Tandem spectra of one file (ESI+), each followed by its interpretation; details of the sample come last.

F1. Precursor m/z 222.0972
96.045[500] C5H6NO+ / 97.028[137] C5H5O2+ / 98.060[152] C5H8NO+ / 109.028[179] C6H5O2+ /
126.054[303] C6H8NO2+ (C2H8O4 lost) / 131.057[186] / 138.055[999] C7H8NO2+ (CH8O4 lost) / 140.070[276] C7H10NO2+ (CH6O4 lost) /
144.065[530] C6H10NO3+ (C2H6O3 lost) / 186.077[201] C8H12NO4+ (2 H2O lost)
C8H16NO6+; most likely C8H15NO6 as [M+H]+. No structure assigned. Class: Organooxygen compounds. It comes off at 0.3 min.
Ranked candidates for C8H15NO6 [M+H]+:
- N-acetylglucosamine, CC(=O)NC1C(O)OC(CO)C(O)C1O: 0.38
- N-Acetyl-D-Mannosamine, CC(=O)NC(C=O)C(O)C(O)C(O)CO: 0.16
- not listed: 0.46

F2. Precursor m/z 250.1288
84.046[382] / 96.045[373] C5H6NO+ / 97.031[279] / 97.050[348] /
98.061[459] C5H8NO+ / 109.029[262] C6H5O2+ / 126.055[623] C6H8NO2+ / 137.046[999] C7H7NO2+• /
138.055[985] C7H8NO2+ / 144.067[832]
C10H20NO6+; most likely C10H19NO6 as [M+H]+. No structure assigned. This scan alone may not settle the call. It comes off at 0.4 min.
Ranked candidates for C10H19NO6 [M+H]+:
- Conagenin, CC(O)C(C)C(O)C(=O)NC(C)(CO)C(=O)O: 0.28
- not listed: 0.72

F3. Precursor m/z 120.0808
77.039[113] C6H5+ (C2H5N lost) / 91.055[424] C7H7+ (CH3N lost) / 102.048[91] / 103.055[999] C8H7+ (NH3 lost) /
104.058[110] / 118.065[117] / 120.080[104] C8H10N+ precursor
Ion formula C8H10N+; adduct and structure open. This scan alone may not settle the call. It comes off at 0.5 min.

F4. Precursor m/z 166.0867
91.055[117] C7H7+ (C2H5NO2 lost) / 93.070[58] C7H9+ (C2H3NO2 lost) / 103.055[999] C8H7+ (CH5NO2 lost) / 104.058[114] /
120.081[939] C8H10N+ (CH2O2 lost) / 121.084[112]
Tentatively Phenylalanine, NC(Cc1ccccc1)C(=O)O (C9H11NO2, [M+H]+). It comes off at 0.5 min.
Ranked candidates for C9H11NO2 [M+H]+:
- Phenylalanine, NC(Cc1ccccc1)C(=O)O: 0.68
- not listed: 0.32

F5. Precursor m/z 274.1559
84.082[123] / 108.082[117] / 116.073[121] / 118.066[125] /
130.064[310] C9H8N+ / 145.076[387] C9H9N2+ / 215.083[130] / 229.134[999] C14H17N2O+ (CH3NO lost) /
230.138[111] / 274.154[110] C15H20N3O2+ precursor
C15H20N3O2+; most likely C15H19N3O2 as [M+H]+. No structure assigned. This scan alone may not settle the call. It comes off at 0.7 min.

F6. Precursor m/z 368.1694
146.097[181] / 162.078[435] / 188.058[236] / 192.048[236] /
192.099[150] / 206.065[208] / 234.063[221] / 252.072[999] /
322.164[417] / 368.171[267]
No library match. No formula scored well. Losses from the precursor: CH2O2 to 322.164. By mass alone: 162.078 C7H8N5+. It comes off at 0.7 min.

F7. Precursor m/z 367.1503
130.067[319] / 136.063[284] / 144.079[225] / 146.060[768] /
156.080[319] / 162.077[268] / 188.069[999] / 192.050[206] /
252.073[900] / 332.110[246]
Ion formula C17H23N2O7+; adduct and structure open. It comes off at 0.8 min.

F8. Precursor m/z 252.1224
91.056[74] / 103.053[175] C8H7+ / 107.053[79] / 117.057[90] /
118.067[93] / 120.082[215] / 146.097[999] C10H12N+ / 162.138[80] /
192.098[98] / 206.115[71]
C13H18NO4+; most likely C13H17NO4 as [M+H]+. No structure assigned. This scan alone may not settle the call. It comes off at 0.8 min.
Ranked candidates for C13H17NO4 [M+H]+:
- 2-[[(2R)-1-phenylpropan-2-yl]amino]butanedioic acid, CC(Cc1ccccc1)NC(CC(=O)O)C(=O)O: 0.22
- 1-methyl hydrogen 3-phenyl-2(s),2'(s)-iminodipropionate, COC(=O)C(Cc1ccccc1)NC(C)C(=O)O: 0.06
- not listed: 0.72

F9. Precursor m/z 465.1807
132.100[41] / 144.079[63] / 146.059[327] C9H8NO+ / 159.092[83] C10H11N2+ /
184.134[88] / 188.070[999] C11H10NO2+ / 189.075[92] / 205.099[130]
Best ion formula, uncertain: C21H29N4O6S+. It comes off at 0.9 min.
Ranked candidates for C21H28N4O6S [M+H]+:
- CSCCC(NC(=O)C(N)CCC(=O)O)C(=O)NC(Cc1c[nH]c2ccccc12)C(=O)O: 0.15
- CSCCC(N)C(=O)NC(CCC(=O)O)C(=O)NC(Cc1c[nH]c2ccccc12)C(=O)O: 0.10
- not listed: 0.75

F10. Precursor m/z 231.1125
115.056[137] / 130.066[158] C9H8N+ / 143.074[999] C10H9N+• / 144.073[165] /
154.064[169] / 157.087[177] / 158.096[965] C11H12N+ (C2H3NO2 lost) / 159.097[290] /
168.083[334] / 196.078[138]
C13H15N2O2+; most likely C13H14N2O2 as [M+H]+. No structure assigned. It comes off at 1.6 min.
Ranked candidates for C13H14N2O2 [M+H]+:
- Tetrahydroharman-3-carboxylic acid, CC1NC(C(=O)O)Cc2c1[nH]c1ccccc21: 0.45
- not listed: 0.55

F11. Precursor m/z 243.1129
118.063[240] / 130.065[607] C9H8N+ / 143.072[481] C10H9N+• / 157.076[150] C10H9N2+ (C4H6O2 lost) /
168.081[183] C12H10N+ (C2H5NO2 lost) / 181.088[209] C13H11N+• / 197.109[221] / 198.114[317] C13H14N2+• /
199.125[151] / 243.114[999] C14H15N2O2+ precursor
C14H15N2O2+; most likely C14H14N2O2 as [M+H]+. No structure assigned. It comes off at 1.7 min.

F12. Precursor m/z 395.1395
124.087[175] C6H10N3+ / 191.092[189] C8H15O5+ / 204.044[291] / 206.083[143] /
216.087[999] C9H14NO5+ / 224.093[382] / 240.089[620] / 272.058[222] C11H14NO5S+ /
300.110[283] C16H16N2O4+• / 395.141[401] C17H23N4O5S+ precursor
C17H23N4O5S+; most likely C17H22N4O5S as [M+H]+. No structure assigned. Class: Benzene and substituted derivatives. This scan alone may not settle the call. It comes off at 2.8 min.
Ranked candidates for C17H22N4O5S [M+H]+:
- Cc1cc(C)nc(NS(=O)(=O)c2ccc(NC3CC(O)C(CO)O3)cc2)n1 (in silico): 0.12
- not listed: 0.88

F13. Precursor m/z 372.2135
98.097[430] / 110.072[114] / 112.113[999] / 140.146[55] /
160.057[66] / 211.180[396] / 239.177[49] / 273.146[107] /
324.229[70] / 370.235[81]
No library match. No formula scored well. By mass alone: 112.113 C7H14N+, 98.097 C6H12N+. It comes off at 2.8 min.

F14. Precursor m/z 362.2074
100.076[84] C5H10NO+ / 103.055[125] C8H7+ / 114.056[77] / 116.071[246] C5H10NO2+ /
120.081[999] C8H10N+ / 131.050[95] C9H7O+ / 201.138[388] C13H17N2+ / 202.124[163] /
230.117[154] C14H16NO2+ / 247.143[636] C14H19N2O2+
Tentatively Val-Phe-Pro, CC(C)C(N)C(=O)NC(Cc1ccccc1)C(=O)N1CCCC1C(=O)O or a related isomer (C19H27N3O4, [M+H]+). Class: Carboxylic acids and derivatives. It comes off at 2.9 min.
Ranked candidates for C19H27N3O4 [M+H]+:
- Val-Phe-Pro, CC(C)C(N)C(=O)NC(Cc1ccccc1)C(=O)N1CCCC1C(=O)O: 0.07
- Phe-Val-Pro, CC(C)C(NC(=O)C(N)Cc1ccccc1)C(=O)N1CCCC1C(=O)O: 0.05
- not listed: 0.88

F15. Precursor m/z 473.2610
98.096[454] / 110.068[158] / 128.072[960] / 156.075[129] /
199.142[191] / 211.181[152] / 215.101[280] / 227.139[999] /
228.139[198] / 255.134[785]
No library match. No formula scored well. By mass alone: 98.096 C6H12N+. It comes off at 3.0 min.

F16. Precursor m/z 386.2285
98.097[589] C6H12N+ / 112.113[999] C7H14N+ / 127.123[128] C7H15N2+ / 155.117[65] C8H15N2O+ /
183.183[59] / 211.179[519] / 212.181[81] / 225.195[112] /
273.146[129] / 287.160[70] C13H23N2O5+ (C5H9NO lost)
Best ion formula, uncertain: C18H32N3O6+. This scan alone may not settle the call. It comes off at 3.1 min.

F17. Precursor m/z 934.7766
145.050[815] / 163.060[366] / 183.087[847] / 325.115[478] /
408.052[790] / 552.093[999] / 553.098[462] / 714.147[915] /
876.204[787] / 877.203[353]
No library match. No formula scored well. By mass alone: 163.060 C6H11O5+. It comes off at 3.1 min.

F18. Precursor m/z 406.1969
98.097[93] C6H12N+ / 120.080[98] C8H10N+ / 146.096[999] C10H12N+ / 147.103[82] /
166.088[56] / 193.097[97] C10H13N2O2+ / 219.111[54] / 245.165[242] C15H21N2O+ /
246.166[55] / 282.120[175]
Best ion formula, uncertain: C20H28N3O6+. It comes off at 3.1 min.

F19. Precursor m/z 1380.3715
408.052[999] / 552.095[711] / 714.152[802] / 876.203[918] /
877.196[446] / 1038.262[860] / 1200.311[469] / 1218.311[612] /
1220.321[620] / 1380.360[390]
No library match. No formula scored well. Losses from the precursor: C6H12O6 to 1200.311. It comes off at 3.2 min.

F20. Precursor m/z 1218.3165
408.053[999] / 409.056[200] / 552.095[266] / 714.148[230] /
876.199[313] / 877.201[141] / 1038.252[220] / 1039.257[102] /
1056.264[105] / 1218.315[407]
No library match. No formula scored well. Losses from the precursor: C6H10O5 to 1056.264, C6H12O6 to 1038.252. It comes off at 3.2 min.

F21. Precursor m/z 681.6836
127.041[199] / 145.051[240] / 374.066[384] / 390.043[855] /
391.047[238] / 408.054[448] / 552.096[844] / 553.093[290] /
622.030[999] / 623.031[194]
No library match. No formula scored well. By mass alone: 145.051 C7H5N4+. It comes off at 3.3 min.

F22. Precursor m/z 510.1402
207.126[13] / 348.087[167] C20H14NO5+ / 349.087[32] / 360.087[23] C21H14NO5+ /
374.067[11] C21H12NO6+ / 390.098[219] C22H16NO6+ / 391.102[53] / 392.076[10] C21H14NO7+ /
420.117[14] / 510.139[999] C26H24NO10+ precursor
C26H24NO10+; most likely C26H23NO10 as [M+H]+. No structure assigned. It comes off at 3.4 min.
Ranked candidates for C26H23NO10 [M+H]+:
- O=C1OC2(c3ccc(O)cc3Oc3cc(O)ccc32)c2ccc(NC3OC(CO)C(O)C(O)C3O)cc21 (in silico): 0.18
- not listed: 0.82

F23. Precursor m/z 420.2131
112.112[250] C7H14N+ / 146.097[999] C10H12N+ / 147.099[148] / 188.144[43] C13H18N+ /
259.180[212] C16H23N2O+ / 307.129[157] C15H19N2O5+
Best ion formula, uncertain: C21H30N3O6+. It comes off at 3.5 min.

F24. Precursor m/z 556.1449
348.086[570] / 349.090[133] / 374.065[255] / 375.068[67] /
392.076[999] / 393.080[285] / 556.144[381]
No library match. Formula candidates: C19H30N3O14S+ 0.08. It comes off at 3.5 min.

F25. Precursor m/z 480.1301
180.102[11] C10H14NO2+ / 255.131[10] / 347.078[12] / 348.086[218] C20H14NO5+ /
349.091[50] / 350.099[11] / 390.096[191] C22H16NO6+ (C3H6O3 lost) / 391.100[44] /
420.110[23] / 480.129[999] C25H22NO9+ precursor
C25H22NO9+; most likely C25H21NO9 as [M+H]+. No structure assigned. It comes off at 3.6 min.
Ranked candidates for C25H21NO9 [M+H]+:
- O=C1OC2(c3ccc(O)cc3Oc3cc(O)ccc32)c2ccc(NC3OCC(O)C(O)C3O)cc21 (in silico): 0.10
- O=C1OC2(c3ccc(O)cc3Oc3cc(O)ccc32)c2cc(NC3OCC(O)C(O)C3O)ccc21 (in silico): 0.09
- not listed: 0.81

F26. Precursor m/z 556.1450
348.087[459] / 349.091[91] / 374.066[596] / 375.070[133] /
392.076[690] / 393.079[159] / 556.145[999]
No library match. Formula candidates: C22H31NNaO12S+ 0.76; C19H30N3O14S+ 0.09. If right, neutral C22H31NO12S, [M+Na]+. If C22H31NNaO12S+: main product ions: 392.076 C16H19NNaO7S+, 374.066 C16H17NNaO6S+, 348.087 C15H19NNaO5S+. It comes off at 3.6 min.

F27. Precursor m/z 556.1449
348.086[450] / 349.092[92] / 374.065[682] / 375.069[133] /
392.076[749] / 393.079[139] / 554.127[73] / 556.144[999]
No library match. Formula candidates: C19H30N3O14S+ 0.28. It comes off at 3.6 min.

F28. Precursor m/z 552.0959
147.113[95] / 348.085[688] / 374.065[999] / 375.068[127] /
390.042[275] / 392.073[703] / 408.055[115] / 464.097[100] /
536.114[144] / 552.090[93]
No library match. No formula scored well. Losses from the precursor: C6H10O5 to 390.042. By mass alone: 147.113 C6H15N2O2+. It comes off at 3.6 min.

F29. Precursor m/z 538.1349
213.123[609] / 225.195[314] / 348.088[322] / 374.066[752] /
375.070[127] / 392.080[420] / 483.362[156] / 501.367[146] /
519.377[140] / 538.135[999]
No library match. Formula candidates: C19H30N3O11P2+ 0.20. It comes off at 3.8 min.

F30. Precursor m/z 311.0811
92.051[102] / 108.045[403] C6H6NO+ / 154.061[186] C6H8N3O2+ (piece *Nc1cc(OC)nc(OC)n1) / 156.011[306] C6H6NO2S+ (piece *S(=O)(=O)c1ccc(N)cc1) /
156.077[999] C6H10N3O2+ (piece *Nc1cc(OC)nc(OC)n1) / 173.058[172] C9H7N3O+• / 218.024[136] C6H8N3O4S+ (piece *S(=O)(=O)Nc1cc(OC)nc(OC)n1) / 230.080[112] C11H10N4O2+• /
245.103[162] C12H13N4O2+ (H2O2S lost) / 311.081[186] C12H15N4O4S+ precursor
Likely Sulfadimethoxine, COc1cc(NS(=O)(=O)c2ccc(N)cc2)nc(OC)n1 (C12H14N4O4S, [M+H]+). Class: Benzene and substituted derivatives. It comes off at 3.8 min.
Ranked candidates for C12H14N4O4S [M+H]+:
- Sulfadimethoxine, COc1cc(NS(=O)(=O)c2ccc(N)cc2)nc(OC)n1: 0.78
- sulphamoprine, COc1cc(OC)nc(NS(=O)(=O)c2ccc(N)cc2)n1: 0.09
- Sulfadoxine, COc1ncnc(NS(=O)(=O)c2ccc(N)cc2)c1OC: 0.05
- not listed: 0.08

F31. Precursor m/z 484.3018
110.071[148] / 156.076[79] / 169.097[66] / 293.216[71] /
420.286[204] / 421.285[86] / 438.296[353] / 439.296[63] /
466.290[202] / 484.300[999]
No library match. Formula candidates: C24H42N3O7+ 0.64. If right, neutral C24H41N3O7, [M+H]+. If C24H42N3O7+: main product ions: 466.290 C24H40N3O6+, 438.296 C23H40N3O5+, 420.286 C23H38N3O4+, 169.097 C8H13N2O2+, 110.071 C5H8N3+. Losses from the precursor: CH2O2 to 438.296, CH2O2 + H2O to 420.286. It comes off at 3.8 min.

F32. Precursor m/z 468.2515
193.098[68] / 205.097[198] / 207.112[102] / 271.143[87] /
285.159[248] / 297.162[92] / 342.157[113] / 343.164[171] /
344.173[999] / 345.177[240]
Ion formula C31H34NO3+; adduct and structure open. May be an in-source fragment. Some main peaks are unassigned, so the spectrum may be mixed. It comes off at 3.9 min.

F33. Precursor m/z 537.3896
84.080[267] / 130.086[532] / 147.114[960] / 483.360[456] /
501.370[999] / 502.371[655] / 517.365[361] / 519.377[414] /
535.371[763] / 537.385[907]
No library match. No formula scored well. Losses from the precursor: 2 H2O to 501.370. By mass alone: 130.086 C6H12NO2+, 84.080 C5H10N+. It comes off at 4.1 min.

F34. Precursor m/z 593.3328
343.165[711] C19H23N2O4+ / 344.172[999] C19H24N2O4+• / 345.176[203] / 468.249[168] C26H34N3O5+ /
469.254[136] / 593.332[236] C33H45N4O6+ precursor
C33H45N4O6+; most likely C33H44N4O6 as [M+H]+. No structure assigned. Class: Tetrapyrroles and derivatives. It comes off at 4.1 min.
Ranked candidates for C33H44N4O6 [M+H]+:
- CCC1=C(C)C(Cc2[nH]c(C=C3N=C(CC4NC(=O)C(C)C4CC)C(C)=C3CCC(=O)O)c(CCC(=O)O)c2C)NC1=O (in silico): 0.16
- not listed: 0.84

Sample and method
Species: Mus musculus
Acquired on: impact
Material: caecum tissue
Extract: methanol-water (1:1)
Health: healthy
Method: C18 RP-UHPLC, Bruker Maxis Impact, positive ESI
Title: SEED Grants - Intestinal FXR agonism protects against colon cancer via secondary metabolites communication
Keywords: SEED Grants, Mouse, GNPS, Metabolomics
Accession: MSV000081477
